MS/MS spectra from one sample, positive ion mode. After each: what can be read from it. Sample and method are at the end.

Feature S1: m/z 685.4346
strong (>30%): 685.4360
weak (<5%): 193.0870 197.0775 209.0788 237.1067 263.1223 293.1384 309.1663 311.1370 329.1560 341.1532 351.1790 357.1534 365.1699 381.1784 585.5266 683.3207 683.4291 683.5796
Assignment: Composition C42H63NaO4P+; not identified further. This ion alone may not settle the call. Elutes at 465 s.

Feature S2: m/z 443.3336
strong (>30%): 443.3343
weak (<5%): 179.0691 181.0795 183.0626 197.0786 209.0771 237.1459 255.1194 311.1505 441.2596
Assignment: Likely siloxane background ion. A better scan would help confirm this. (p = 0.93). Elutes at 465 s.

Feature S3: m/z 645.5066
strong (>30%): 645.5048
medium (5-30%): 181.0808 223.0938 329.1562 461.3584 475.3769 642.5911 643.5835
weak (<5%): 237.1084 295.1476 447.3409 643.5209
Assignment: Ion formula probably C38H70NaO6+. A better scan would help confirm this. Elutes at 478 s.

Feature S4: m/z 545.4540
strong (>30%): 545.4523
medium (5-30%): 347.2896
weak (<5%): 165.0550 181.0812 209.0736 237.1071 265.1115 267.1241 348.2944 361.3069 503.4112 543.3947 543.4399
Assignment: Ion formula probably C33H62NaO4+. A better scan would help confirm this. Elutes at 480 s.

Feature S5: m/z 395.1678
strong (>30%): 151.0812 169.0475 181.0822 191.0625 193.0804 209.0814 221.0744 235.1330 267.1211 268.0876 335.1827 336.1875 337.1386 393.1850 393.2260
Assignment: Ion formula probably C18H28NaO8+. Elutes at 481 s.

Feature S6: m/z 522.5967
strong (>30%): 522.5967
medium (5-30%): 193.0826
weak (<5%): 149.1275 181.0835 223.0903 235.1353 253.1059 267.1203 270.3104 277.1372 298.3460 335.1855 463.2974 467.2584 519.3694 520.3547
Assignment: Ion formula probably C36H76N+. Elutes at 481 s.

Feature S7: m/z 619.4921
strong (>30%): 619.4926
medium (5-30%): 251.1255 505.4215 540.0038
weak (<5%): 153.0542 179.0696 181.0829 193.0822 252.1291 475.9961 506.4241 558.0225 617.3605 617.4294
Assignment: Ion formula probably C36H68NaO6+. A better scan would help confirm this. (p = 0.77). Elutes at 491 s.
Peak assignments: 619.4926: C36H68NaO6+ (precursor) | 505.4215: C30H58NaO4+ | 251.1255: C12H20NaO4+ | 193.0822: C9H14NaO3+ | 179.0696: C10H11O3+ | 153.0542: C8H9O3+

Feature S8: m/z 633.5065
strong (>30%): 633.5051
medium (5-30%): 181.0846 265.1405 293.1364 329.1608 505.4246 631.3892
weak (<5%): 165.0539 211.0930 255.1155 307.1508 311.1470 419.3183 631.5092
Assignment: Ion formula probably C37H70NaO6+. A better scan would help confirm this. (p = 0.68). Elutes at 541 s.
Peak assignments: 633.5051: C37H70NaO6+ (precursor) | 505.4246: C32H57O4+ | 307.1508: C15H24NaO5+ | 265.1405: C13H22NaO4+ | 211.0930: C9H16NaO4+ | 165.0539: C9H9O3+

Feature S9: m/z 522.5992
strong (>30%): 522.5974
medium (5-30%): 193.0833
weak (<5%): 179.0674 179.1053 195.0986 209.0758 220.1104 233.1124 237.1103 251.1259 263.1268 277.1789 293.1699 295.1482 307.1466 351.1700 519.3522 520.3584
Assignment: Ion formula probably C36H76N+. A better scan would help confirm this. Elutes at 584 s.

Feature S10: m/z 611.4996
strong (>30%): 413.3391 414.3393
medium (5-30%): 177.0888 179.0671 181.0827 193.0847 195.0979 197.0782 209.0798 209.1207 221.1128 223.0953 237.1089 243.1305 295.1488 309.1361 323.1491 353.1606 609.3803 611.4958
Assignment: Likely formula C38H68O4 ([M+Na]+, ion C38H68NaO4+). A better scan would help confirm this. (p = 0.79). Elutes at 589 s.
Peak assignments: 611.4958: C38H68NaO4+ (precursor) | 223.0953: C12H15O4+ | 209.0798: C11H13O4+ | 197.0782: C8H14NaO4+ | 195.0979: C9H16NaO3+ | 193.0847: C11H13O3+ | 179.0671: C8H12NaO3+ | 177.0888: C9H14NaO2+
Structure candidates for C38H68O4 [M+Na]+, most likely first: CCC=CCC=CCC=CCCCCCCCCCCCC(=O)OC(CCCCCCCCCCCCC)CC(=O)O (0.30) | CCC=CCC=CCC=CCCCCCCCCCCCC(=O)OC(CCCCCCCCCCCCCC)C(=O)O (0.08) | CCC=CCC=CCC=CCCCCCCCCCCCC(=O)OC(CCCCCCCCCCC)CCCC(=O)O (0.06) | CCC=CCC=CCC=CCCCCCCCCCCCC(=O)OC(CC)CCCCCCCCCCCCC(=O)O (0.05) | none of these (0.51)

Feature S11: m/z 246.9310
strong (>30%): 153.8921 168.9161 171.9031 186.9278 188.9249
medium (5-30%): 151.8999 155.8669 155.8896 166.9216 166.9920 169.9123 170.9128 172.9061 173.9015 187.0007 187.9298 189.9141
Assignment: Likely inorganic or metal-containing ion. (p = 0.80). Elutes at 699 s.

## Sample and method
Instrument: maXis
Run type: standard
Material: synthetic acyl ester mixture with fatty acid C24:0
Method: LC-MS/MS, maXis Q-ToF, positive mode
Study: Synthetic mixtures of acyl esters
MassIVE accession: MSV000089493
